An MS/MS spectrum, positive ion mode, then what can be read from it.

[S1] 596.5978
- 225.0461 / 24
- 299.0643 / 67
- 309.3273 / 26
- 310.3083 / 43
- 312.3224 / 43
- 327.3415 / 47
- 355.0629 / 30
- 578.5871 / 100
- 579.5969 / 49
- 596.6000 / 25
The ion is C38H78NO3+. Much of the strong signal is not assigned to this ion. Eluted at 583 s.

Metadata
Sample origin: Homo sapiens
Mass spectrometer: maXis
Material: stool
Clinical group: vaginal birth
Extract: 90% EtOH
Treatment: antibiotic use within <1 week
Study: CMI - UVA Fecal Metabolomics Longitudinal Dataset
